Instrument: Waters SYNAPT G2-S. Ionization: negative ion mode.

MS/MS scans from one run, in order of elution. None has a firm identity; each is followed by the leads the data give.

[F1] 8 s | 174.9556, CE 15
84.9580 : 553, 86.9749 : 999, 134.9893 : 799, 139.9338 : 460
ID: Ion formula probably CH5O6P2-. Much of the strong signal is not assigned to this ion.

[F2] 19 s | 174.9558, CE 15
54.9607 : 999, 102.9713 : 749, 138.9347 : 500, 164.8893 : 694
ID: Ion formula probably CH5O6P2-. Much of the strong signal is not assigned to this ion.

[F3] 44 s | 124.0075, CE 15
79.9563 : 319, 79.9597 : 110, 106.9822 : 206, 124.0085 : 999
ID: Ion formula probably C2H6NO3S-. This spectrum alone may not be enough to confirm it.

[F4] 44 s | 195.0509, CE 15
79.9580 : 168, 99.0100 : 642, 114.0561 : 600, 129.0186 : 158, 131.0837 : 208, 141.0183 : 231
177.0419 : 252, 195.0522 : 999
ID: Neutral losses: H2O to 177.0419. Tentative formulas, best first: C7H7N4O3- (score 0.46, explains 77%). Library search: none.

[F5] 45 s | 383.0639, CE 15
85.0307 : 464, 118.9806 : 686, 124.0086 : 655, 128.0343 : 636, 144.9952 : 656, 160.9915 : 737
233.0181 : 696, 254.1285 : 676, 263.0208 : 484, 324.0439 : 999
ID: Formula: undetermined. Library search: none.

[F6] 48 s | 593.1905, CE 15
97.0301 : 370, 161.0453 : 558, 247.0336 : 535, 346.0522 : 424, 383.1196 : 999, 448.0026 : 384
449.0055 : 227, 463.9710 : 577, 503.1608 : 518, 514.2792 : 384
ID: Formula: undetermined. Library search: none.

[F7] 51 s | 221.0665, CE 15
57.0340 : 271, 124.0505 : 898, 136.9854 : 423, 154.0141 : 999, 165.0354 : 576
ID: Ion formula probably C8H13O7-. A better scan would help confirm this. Much of the strong signal is not assigned to this ion.

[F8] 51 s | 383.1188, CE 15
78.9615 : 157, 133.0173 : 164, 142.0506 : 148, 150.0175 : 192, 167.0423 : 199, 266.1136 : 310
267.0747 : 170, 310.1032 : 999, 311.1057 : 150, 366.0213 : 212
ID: Formula: undetermined. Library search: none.

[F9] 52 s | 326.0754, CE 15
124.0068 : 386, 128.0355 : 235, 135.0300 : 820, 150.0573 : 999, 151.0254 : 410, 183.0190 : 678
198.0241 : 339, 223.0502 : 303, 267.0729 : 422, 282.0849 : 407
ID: Tentative formulas, best first: C14H11F3N3O3- (score 0.47, explains 86%). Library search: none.

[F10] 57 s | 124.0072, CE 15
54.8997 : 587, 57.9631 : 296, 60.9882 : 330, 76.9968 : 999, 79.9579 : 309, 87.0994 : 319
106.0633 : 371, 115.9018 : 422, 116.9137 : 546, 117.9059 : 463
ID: Ion formula probably C2H6NO3S-. Much of the strong signal is not assigned to this ion.

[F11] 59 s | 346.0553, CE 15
78.9584 : 294 "O3P-", 96.9708 : 117 "H2O4P-", 107.0368 : 155 "C4H3N4-", 125.0352 : 107 "C5H5N2O2-", 134.0477 : 999 "C5H4N5-", 135.0505 : 121
150.9791 : 91, 214.1868 : 55, 223.8348 : 59, 346.0543 : 379 "C10H13N5O7P- precursor"
ID: Tentatively adenosine 5'-monophosphate, Nc1ncnc2c1ncn2C1OC(COP(=O)(O)O)C(O)C1O or a related isomer (C10H14N5O7P, [M-H]-). (p = 0.52).
Possible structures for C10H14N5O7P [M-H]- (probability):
  adenosine 5'-monophosphate, Nc1ncnc2c1ncn2C1OC(COP(=O)(O)O)C(O)C1O, p=24%
  2'-Adenylic acid, Nc1ncnc2c1ncn2C1OC(CO)C(O)C1OP(=O)(O)O, p=7%
  7-(5-O-phosphono-ribofuranosyl)-7H-purin-2-amine, N=c1nc2ncn(C3OC(COP(=O)(O)O)C(O)C3O)c2c[nH]1, p=6%
  Alpha-adenosine monophosphate, Nc1ncnc2ncn(C3OC(COP(=O)(O)O)C(O)C3O)c12, p=5%
  N=c1ncn(C2OC(COP(=O)(O)O)C(O)C2O)c2nc[nH]c12, p=5%
  not listed, p=53%

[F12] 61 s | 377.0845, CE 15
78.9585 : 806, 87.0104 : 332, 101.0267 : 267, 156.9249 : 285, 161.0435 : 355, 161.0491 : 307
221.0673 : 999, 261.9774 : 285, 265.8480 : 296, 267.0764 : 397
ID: Formula: undetermined. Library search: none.

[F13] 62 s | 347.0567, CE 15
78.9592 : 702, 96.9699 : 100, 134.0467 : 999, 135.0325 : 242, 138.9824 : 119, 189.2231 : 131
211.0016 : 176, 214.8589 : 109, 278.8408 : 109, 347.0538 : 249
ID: [M-H]- of C10H14N5O7P; probably adenosine 5'-monophosphate, Nc1ncnc2c1ncn2C1OC(COP(=O)(O)O)C(O)C1O or a near isomer. What was isolated is the M+1 isotope of that ion. (p = 0.84)

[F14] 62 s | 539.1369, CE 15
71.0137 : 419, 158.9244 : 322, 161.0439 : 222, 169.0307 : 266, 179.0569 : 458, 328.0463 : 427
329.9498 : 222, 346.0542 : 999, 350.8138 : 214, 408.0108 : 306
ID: Formula: undetermined. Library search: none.

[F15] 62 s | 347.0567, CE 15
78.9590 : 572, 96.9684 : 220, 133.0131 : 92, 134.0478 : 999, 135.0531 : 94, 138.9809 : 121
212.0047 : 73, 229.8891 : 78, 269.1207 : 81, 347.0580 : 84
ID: [M-H]- of C10H14N5O7P; probably adenosine 5'-monophosphate, Nc1ncnc2c1ncn2C1OC(COP(=O)(O)O)C(O)C1O or a near isomer. What was isolated is the M+1 isotope of that ion. (p = 0.84)

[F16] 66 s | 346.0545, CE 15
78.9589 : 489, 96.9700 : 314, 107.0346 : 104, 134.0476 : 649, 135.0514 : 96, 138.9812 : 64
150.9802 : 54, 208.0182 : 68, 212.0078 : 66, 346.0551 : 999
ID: Reads as inorganic or metal-containing ion. (p = 0.80)

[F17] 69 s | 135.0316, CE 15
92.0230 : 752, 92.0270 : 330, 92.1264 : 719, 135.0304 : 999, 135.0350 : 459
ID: Ion formula C5H3N4O-; adduct and structure open. Possibly formed in the source.

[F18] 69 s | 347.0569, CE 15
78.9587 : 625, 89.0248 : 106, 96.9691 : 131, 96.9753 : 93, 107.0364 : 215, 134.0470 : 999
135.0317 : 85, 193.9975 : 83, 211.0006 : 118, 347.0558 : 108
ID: [M-H]- of C10H14N5O7P; probably adenosine 5'-monophosphate, Nc1ncnc2c1ncn2C1OC(COP(=O)(O)O)C(O)C1O or a near isomer. What was isolated is the M+1 isotope of that ion. (p = 0.88)

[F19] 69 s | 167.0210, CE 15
79.9578 : 272, 96.0208 : 165 "C3H2N3O- loss of C2HNO2", 124.0165 : 561 "C4H2N3O2- loss of HNCO", 167.0202 : 999 "C5H3N4O3- precursor"
ID: Tentatively Uric acid, O=c1[nH]c(=O)c2[nH]c(O)nc2[nH]1 or a related isomer (C5H4N4O3, [M-H]-). (p = 0.54).
Possible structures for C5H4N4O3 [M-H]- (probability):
  Uric acid, O=c1[nH]c(=O)c2[nH]c(O)nc2[nH]1, p=32%
  3-hydroxy-7H-purine-2,6-dione, O=c1[nH]c(=O)n(O)c2nc[nH]c12, p=5%
  7-hydroxy-3,9-dihydropurine-2,8-dione, O=c1ncc2c([nH]1)[nH]c(=O)n2O, p=3%
  not listed, p=60%

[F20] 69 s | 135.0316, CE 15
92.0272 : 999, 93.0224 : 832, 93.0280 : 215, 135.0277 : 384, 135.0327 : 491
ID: Ion formula C5H3N4O-; adduct and structure open. Possibly formed in the source.

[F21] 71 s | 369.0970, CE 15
78.9583 : 31, 87.0096 : 26, 114.0563 : 45 "C5H8NO2-", 119.0512 : 40, 134.0466 : 999, 135.0429 : 67
151.9672 : 34, 183.0347 : 36, 245.0444 : 42, 295.0606 : 31
ID: [M-H]- of C13H18N6O5S, probably s-adenosyl-l-cysteine, Nc1ncnc2c1ncn2C1OC(CSCC(N)C(=O)O)C(O)C1O. (p = 0.71).
Possible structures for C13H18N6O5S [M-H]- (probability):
  s-adenosyl-l-cysteine, Nc1ncnc2c1ncn2C1OC(CSCC(N)C(=O)O)C(O)C1O, p=71%
  not listed, p=29%

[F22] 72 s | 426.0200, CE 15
134.0466 : 999, 135.0327 : 165, 158.9266 : 615, 174.9818 : 141, 313.9010 : 165, 328.0399 : 144
369.1046 : 210, 408.0095 : 369 "C10H12N5O9P2- loss of H2O", 409.0125 : 135, 426.0221 : 372 "C10H14N5O10P2- precursor"
ID: [M-H]- of C10H15N5O10P2; probably Adenosine 5'-diphosphate, Nc1ncnc2c1ncn2C1OC(COP(=O)(O)OP(=O)(O)O)C(O)C1O or a near isomer. Likely class: Purine nucleotides. (p = 0.77).
Possible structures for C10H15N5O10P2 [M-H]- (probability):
  Adenosine 5'-diphosphate, Nc1ncnc2c1ncn2C1OC(COP(=O)(O)OP(=O)(O)O)C(O)C1O, p=32%
  Adenosine 3',5'-diphosphate, Nc1ncnc2c1ncn2C1OC(COP(=O)(O)O)C(OP(=O)(O)O)C1O, p=7%
  adenosine-2'-5'-diphosphate, Nc1ncnc2c1ncn2C1OC(COP(=O)(O)O)C(O)C1OP(=O)(O)O, p=6%
  Nc1nc2c(ncn2C2OC(COP(=O)(O)OP(=O)(O)O)CC2O)c(=O)[nH]1, p=4%
  not listed, p=51%

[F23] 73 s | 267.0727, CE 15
93.0257 : 126, 108.0173 : 130, 108.0215 : 193, 124.0070 : 227, 134.0235 : 111, 135.0312 : 999 "C5H3N4O-"
136.0350 : 188, 167.0195 : 209, 206.0987 : 117, 249.0896 : 237
ID: Ion C10H11N4O5-, likely [M-H]- of C10H12N4O5; structure open. (p = 0.81).
Possible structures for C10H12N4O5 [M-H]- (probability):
  Inosine, O=c1nc[nH]c2c1ncn2C1OC(CO)C(O)C1O, p=44%
  not listed, p=56%

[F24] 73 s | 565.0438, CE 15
78.9603 : 228 "O3P-", 150.9817 : 87, 158.9256 : 191, 241.0149 : 143, 320.9763 : 149, 323.0283 : 999
324.0329 : 100, 325.8693 : 129, 346.0534 : 93 "C9H17NO11P-", 565.0446 : 516 "C15H23N2O17P2- precursor"
ID: Tentatively O=c1ccn(C2OC(COP(=O)(O)OP(=O)(O)OC3OC(C(O)CO)C(O)C3O)C(O)C2O)c(=O)[nH]1 or a related isomer (C15H24N2O17P2, [M-H]-). Likely class: Pyrimidine nucleotides. (p = 0.51).
Possible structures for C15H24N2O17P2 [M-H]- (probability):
  Uridine diphosphate glucose, O=c1nc(O)ccn1C1OC(COP(=O)(O)OP(=O)(O)OC2OC(CO)C(O)C(O)C2O)C(O)C1O, p=30%
  O=c1ccn(C2OC(COP(=O)(O)OP(=O)(O)OC3OC(C(O)CO)C(O)C3O)C(O)C2O)c(=O)[nH]1, p=16%
  O=CC(O)C(O)C(O)C(CO)OP(=O)(OCC1OC(n2ccc(=O)[nH]c2=O)C(O)C1O)OP(=O)(O)O, p=13%
  O=c1ccn(C2OC(COP(=O)(O)OP(=O)(O)OCC3(O)OC(CO)C(O)C3O)C(O)C2O)c(=O)[nH]1, p=8%
  O=c1ccn(C2OC(COP(=O)(O)OP(=O)(O)OCC3OC(O)C(O)C(O)C3O)C(O)C2O)c(=O)[nH]1, p=3%
  not listed, p=30%

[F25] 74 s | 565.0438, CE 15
96.9701 : 271 "H2O4P-", 158.9240 : 127, 305.0197 : 143, 323.0227 : 415, 323.0296 : 999, 324.0299 : 427
384.9850 : 221 "C9H11N2O11P2-", 402.9870 : 190, 508.9479 : 201, 565.0397 : 354
ID: Ion C15H23N2O17P2-, likely [M-H]- of C15H24N2O17P2; structure open. Likely class: Pyrimidine nucleotides. (p = 1.00).
Possible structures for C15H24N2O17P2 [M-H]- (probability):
  Uridine diphosphate glucose, O=c1nc(O)ccn1C1OC(COP(=O)(O)OP(=O)(O)OC2OC(CO)C(O)C(O)C2O)C(O)C1O, p=30%
  O=c1ccn(C2OC(COP(=O)(O)OP(=O)(O)OC3OC(C(O)CO)C(O)C3O)C(O)C2O)c(=O)[nH]1, p=18%
  O=CC(O)C(O)C(O)C(CO)OP(=O)(OCC1OC(n2ccc(=O)[nH]c2=O)C(O)C1O)OP(=O)(O)O, p=9%
  O=c1ccn(C2OC(COP(=O)(O)OP(=O)(O)OCC3(O)OC(CO)C(O)C3O)C(O)C2O)c(=O)[nH]1, p=6%
  O=c1cc(C2OC(COP(=O)(O)OP(=O)(O)OC3OC(CO)C(O)C(O)C3O)C(O)C2O)[nH]c(=O)[nH]1, p=4%
  not listed, p=33%

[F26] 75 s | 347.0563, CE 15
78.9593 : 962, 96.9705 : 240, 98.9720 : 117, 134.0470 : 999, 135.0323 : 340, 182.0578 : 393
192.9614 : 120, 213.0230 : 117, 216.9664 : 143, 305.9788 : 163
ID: Tentatively adenosine 5'-monophosphate, Nc1ncnc2c1ncn2C1OC(COP(=O)(O)O)C(O)C1O or a related isomer (C10H14N5O7P, [M-H]-). What was isolated is the M+1 isotope of that ion. (p = 0.55)

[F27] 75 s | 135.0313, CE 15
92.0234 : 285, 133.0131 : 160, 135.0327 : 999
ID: Ion formula C5H3N4O-; adduct and structure open. Possibly formed in the source.

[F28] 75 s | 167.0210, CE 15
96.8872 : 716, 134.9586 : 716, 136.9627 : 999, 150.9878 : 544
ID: Ion formula C5H3N4O3-; adduct and structure open. A better scan would help confirm this. Much of the strong signal is not assigned to this ion.

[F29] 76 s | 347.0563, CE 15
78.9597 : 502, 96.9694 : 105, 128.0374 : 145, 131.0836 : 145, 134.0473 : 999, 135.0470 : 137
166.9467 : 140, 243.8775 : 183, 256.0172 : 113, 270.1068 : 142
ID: Tentatively adenosine 5'-monophosphate, Nc1ncnc2c1ncn2C1OC(COP(=O)(O)O)C(O)C1O or a related isomer (C10H14N5O7P, [M-H]-). What was isolated is the M+1 isotope of that ion. (p = 0.58)

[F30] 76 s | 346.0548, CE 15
78.9585 : 302 "O3P-", 88.0295 : 84, 97.1327 : 89, 107.0377 : 113, 134.0466 : 999, 135.0316 : 155 "C5H3N4O-"
135.0435 : 123, 259.9102 : 155, 314.6638 : 82, 346.0556 : 771 "C10H13N5O7P- precursor"
ID: Tentatively adenosine 5'-monophosphate, Nc1ncnc2c1ncn2C1OC(COP(=O)(O)O)C(O)C1O or a related isomer (C10H14N5O7P, [M-H]-). (p = 0.65).
Possible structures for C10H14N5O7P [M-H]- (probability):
  2'-Adenylic acid, Nc1ncnc2c1ncn2C1OC(CO)C(O)C1OP(=O)(O)O, p=9%
  3'-AMP, Nc1ncnc2c1ncn2C1OC(CO)C(OP(=O)(O)O)C1O, p=5%
  N=c1ncn(C2OC(COP(=O)(O)O)C(O)C2O)c2nc[nH]c12, p=4%
  adenosine 5'-monophosphate, Nc1ncnc2c1ncn2C1OC(COP(=O)(O)O)C(O)C1O, p=3%
  not listed, p=79%

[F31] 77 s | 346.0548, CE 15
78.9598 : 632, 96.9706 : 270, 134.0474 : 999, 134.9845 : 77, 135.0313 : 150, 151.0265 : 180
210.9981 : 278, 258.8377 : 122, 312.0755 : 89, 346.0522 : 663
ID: Formula: undetermined. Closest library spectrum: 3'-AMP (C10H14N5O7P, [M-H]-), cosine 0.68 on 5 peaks; too weak to name it.

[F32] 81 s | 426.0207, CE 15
78.9592 : 465 "O3P-", 107.0357 : 150, 134.0452 : 999 "C4H8NO4-", 158.9241 : 664, 228.0540 : 138, 272.9597 : 138
310.1088 : 178, 328.0425 : 228, 385.2271 : 169, 426.0210 : 595 "C10H14N5O10P2- precursor"
ID: Tentatively Adenosine 5'-diphosphate, Nc1ncnc2c1ncn2C1OC(COP(=O)(O)OP(=O)(O)O)C(O)C1O or a related isomer (C10H15N5O10P2, [M-H]-). Likely class: Purine nucleotides. (p = 0.65).
Possible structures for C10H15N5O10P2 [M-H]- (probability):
  Adenosine 5'-diphosphate, Nc1ncnc2c1ncn2C1OC(COP(=O)(O)OP(=O)(O)O)C(O)C1O, p=24%
  Nc1ncnc2c1ncn2C1OC(CO)C(OP(=O)(O)OP(=O)(O)O)C1O, p=8%
  Nc1ncnc2c1ncn2C1OC(CO)C(O)C1OP(=O)(O)OP(=O)(O)O, p=6%
  adenosine-2'-5'-diphosphate, Nc1ncnc2c1ncn2C1OC(COP(=O)(O)O)C(O)C1OP(=O)(O)O, p=5%
  not listed, p=57%

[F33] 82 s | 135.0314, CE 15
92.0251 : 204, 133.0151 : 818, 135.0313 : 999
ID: Ion formula probably C5H3N4O-. A better scan would help confirm this.

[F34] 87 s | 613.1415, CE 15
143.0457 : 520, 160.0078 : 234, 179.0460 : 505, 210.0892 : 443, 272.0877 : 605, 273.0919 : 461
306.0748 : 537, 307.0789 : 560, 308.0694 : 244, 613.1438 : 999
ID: Tentative formulas, best first: C24H29N4O13S- (score 0.10, explains 100%). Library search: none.
